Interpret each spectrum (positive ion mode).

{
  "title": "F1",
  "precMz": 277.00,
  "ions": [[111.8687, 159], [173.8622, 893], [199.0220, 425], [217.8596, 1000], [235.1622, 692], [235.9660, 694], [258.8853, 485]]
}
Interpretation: Reads as inorganic or metal-containing ion. A better scan would help confirm this. Estimated probability 0.78. RT = 456 s

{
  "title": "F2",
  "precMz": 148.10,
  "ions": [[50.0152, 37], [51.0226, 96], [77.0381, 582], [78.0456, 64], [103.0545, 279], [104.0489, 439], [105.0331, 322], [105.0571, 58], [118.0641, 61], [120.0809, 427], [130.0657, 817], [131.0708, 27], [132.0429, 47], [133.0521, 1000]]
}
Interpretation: Reads as inorganic or metal-containing ion. A better scan would help confirm this. Estimated probability 0.78. RT = 455 s

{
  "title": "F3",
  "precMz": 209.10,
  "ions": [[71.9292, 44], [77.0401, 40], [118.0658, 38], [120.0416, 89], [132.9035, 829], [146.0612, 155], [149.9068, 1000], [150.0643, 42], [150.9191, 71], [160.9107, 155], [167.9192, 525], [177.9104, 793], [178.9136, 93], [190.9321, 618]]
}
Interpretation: Reads as inorganic or metal-containing ion. Estimated probability 0.80. RT = 456 s

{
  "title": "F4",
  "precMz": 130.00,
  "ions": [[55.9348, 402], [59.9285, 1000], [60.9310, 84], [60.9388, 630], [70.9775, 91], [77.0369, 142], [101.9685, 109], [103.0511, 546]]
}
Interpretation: Reads as inorganic or metal-containing ion. A better scan would help confirm this. Estimated probability 0.78. RT = 456 s

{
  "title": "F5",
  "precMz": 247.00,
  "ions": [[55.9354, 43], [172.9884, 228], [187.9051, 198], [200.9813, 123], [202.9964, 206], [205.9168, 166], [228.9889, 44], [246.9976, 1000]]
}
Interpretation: Reads as inorganic or metal-containing ion. A better scan would help confirm this. Estimated probability 0.78. RT = 456 s

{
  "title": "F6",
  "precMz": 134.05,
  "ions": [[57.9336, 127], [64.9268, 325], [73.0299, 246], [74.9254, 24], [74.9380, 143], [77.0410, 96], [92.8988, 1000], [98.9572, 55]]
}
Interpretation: Reads as inorganic or metal-containing ion. Estimated probability 0.80. RT = 457 s

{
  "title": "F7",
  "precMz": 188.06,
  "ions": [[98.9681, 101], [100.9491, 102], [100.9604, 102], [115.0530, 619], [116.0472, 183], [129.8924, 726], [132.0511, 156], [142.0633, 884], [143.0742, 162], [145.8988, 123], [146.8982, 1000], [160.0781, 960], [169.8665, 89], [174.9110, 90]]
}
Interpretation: Reads as inorganic or metal-containing ion. A better scan would help confirm this. Estimated probability 0.78. RT = 457 s

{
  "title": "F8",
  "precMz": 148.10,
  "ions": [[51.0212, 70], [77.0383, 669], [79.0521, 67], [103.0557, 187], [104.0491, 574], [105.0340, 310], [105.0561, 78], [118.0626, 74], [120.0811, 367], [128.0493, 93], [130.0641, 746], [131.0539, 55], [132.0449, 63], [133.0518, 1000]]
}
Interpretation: Reads as inorganic or metal-containing ion. A better scan would help confirm this. Estimated probability 0.78. RT = 457 s

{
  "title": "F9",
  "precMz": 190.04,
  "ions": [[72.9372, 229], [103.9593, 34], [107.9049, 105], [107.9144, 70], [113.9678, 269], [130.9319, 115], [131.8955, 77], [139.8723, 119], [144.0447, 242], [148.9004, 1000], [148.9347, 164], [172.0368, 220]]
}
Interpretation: Reads as inorganic or metal-containing ion. Estimated probability 0.80. RT = 457 s

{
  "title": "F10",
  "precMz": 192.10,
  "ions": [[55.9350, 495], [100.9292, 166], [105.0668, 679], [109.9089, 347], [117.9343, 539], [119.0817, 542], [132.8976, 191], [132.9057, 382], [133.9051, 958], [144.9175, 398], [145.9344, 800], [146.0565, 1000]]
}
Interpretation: Reads as inorganic or metal-containing ion. A better scan would help confirm this. Estimated probability 0.78. RT = 457 s

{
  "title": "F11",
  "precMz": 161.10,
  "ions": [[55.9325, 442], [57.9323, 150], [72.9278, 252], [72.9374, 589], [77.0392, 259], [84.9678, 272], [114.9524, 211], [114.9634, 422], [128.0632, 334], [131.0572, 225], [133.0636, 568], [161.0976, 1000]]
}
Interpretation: Reads as inorganic or metal-containing ion. A better scan would help confirm this. Estimated probability 0.78. RT = 455 s

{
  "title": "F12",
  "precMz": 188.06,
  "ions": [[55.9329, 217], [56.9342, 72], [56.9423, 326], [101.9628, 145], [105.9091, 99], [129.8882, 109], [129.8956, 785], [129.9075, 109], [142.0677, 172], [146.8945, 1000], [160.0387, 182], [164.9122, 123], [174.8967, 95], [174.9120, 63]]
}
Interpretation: Reads as inorganic or metal-containing ion. Estimated probability 0.80. RT = 454 s

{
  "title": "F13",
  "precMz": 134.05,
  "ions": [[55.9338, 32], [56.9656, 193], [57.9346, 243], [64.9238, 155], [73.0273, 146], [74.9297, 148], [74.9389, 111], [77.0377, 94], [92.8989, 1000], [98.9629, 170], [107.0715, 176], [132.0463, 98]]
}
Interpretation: Reads as inorganic or metal-containing ion. Estimated probability 0.80. RT = 455 s

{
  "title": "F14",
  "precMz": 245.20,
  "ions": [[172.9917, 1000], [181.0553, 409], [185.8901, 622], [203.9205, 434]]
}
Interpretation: Reads as inorganic or metal-containing ion. A better scan would help confirm this. Estimated probability 0.78. RT = 456 s

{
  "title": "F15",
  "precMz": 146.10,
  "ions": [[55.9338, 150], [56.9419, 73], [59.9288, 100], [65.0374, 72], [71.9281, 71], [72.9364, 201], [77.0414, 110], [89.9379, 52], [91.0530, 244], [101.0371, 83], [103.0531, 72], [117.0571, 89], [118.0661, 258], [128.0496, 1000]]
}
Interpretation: Reads as inorganic or metal-containing ion. A better scan would help confirm this. Estimated probability 0.78. RT = 455 s

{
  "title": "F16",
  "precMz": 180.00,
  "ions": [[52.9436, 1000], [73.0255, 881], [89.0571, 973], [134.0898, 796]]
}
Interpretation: Reads as inorganic or metal-containing ion. A better scan would help confirm this. Estimated probability 0.78. RT = 456 s

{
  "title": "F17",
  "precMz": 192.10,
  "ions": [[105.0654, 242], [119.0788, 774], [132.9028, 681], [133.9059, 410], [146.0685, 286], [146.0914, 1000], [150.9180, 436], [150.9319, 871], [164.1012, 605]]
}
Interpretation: Reads as inorganic or metal-containing ion. A better scan would help confirm this. Estimated probability 0.78. RT = 455 s

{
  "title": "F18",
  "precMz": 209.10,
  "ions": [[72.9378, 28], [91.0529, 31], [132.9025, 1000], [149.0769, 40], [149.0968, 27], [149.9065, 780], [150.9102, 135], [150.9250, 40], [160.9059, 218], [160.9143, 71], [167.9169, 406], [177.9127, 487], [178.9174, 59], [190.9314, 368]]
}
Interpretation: Reads as inorganic or metal-containing ion. Estimated probability 0.80. RT = 454 s

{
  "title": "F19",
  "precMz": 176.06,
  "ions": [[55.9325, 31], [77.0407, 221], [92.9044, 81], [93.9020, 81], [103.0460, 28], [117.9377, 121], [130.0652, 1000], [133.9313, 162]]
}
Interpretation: Reads as inorganic or metal-containing ion. A better scan would help confirm this. Estimated probability 0.78. RT = 454 s

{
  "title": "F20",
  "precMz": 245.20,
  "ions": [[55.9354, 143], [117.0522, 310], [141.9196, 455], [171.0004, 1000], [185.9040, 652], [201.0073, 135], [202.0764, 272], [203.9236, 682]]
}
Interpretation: Reads as inorganic or metal-containing ion. A better scan would help confirm this. Estimated probability 0.78. RT = 454 s

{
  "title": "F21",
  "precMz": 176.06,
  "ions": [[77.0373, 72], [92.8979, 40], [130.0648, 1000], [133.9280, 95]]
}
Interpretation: Reads as inorganic or metal-containing ion. A better scan would help confirm this. Estimated probability 0.78. RT = 456 s

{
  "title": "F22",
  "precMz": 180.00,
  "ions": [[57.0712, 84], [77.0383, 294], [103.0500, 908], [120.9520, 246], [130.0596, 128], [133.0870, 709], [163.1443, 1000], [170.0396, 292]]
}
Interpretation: Reads as inorganic or metal-containing ion. A better scan would help confirm this. Estimated probability 0.78. RT = 453 s

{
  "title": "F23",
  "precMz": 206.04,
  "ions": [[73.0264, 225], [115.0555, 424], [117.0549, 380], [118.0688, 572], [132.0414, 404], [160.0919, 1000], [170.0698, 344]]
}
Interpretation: No formula scored well. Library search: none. RT = 457 s

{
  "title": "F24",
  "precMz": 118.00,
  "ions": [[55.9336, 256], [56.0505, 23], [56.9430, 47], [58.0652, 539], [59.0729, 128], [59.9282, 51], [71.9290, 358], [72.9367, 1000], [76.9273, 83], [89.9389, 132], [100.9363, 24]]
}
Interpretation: Reads as inorganic or metal-containing ion. Estimated probability 0.80. RT = 455 s

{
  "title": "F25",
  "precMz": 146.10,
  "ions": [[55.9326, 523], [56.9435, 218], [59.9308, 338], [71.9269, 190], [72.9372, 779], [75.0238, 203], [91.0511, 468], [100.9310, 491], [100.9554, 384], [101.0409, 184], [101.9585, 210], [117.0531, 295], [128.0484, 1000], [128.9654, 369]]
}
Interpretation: Reads as inorganic or metal-containing ion. A better scan would help confirm this. Estimated probability 0.78. RT = 457 s

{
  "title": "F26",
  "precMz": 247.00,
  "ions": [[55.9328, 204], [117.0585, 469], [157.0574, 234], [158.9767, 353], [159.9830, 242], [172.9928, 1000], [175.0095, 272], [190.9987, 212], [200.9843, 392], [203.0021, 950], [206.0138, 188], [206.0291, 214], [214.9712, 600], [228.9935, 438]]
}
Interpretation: Reads as inorganic or metal-containing ion. A better scan would help confirm this. Estimated probability 0.78. RT = 454 s

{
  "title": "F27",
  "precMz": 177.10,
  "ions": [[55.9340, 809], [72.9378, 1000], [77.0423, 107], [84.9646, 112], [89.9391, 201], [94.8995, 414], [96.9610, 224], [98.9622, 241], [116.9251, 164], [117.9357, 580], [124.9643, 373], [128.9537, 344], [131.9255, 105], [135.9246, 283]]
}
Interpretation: Reads as inorganic or metal-containing ion. Estimated probability 0.80. RT = 455 s

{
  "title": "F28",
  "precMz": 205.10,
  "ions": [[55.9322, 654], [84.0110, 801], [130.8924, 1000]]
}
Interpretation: Reads as inorganic or metal-containing ion. A better scan would help confirm this. Estimated probability 0.78. RT = 455 s

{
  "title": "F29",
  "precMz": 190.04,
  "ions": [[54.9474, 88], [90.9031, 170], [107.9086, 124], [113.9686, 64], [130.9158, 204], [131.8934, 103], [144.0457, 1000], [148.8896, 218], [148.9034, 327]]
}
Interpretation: Reads as inorganic or metal-containing ion. A better scan would help confirm this. Estimated probability 0.78. RT = 454 s

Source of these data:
MS platform: ABI Sciex 5600 TripleTOF
Study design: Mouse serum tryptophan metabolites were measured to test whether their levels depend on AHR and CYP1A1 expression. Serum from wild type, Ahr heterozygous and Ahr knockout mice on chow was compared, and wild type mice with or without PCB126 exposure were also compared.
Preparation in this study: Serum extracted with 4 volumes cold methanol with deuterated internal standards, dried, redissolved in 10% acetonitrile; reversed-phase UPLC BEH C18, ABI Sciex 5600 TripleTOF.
Run type: standard
Sample: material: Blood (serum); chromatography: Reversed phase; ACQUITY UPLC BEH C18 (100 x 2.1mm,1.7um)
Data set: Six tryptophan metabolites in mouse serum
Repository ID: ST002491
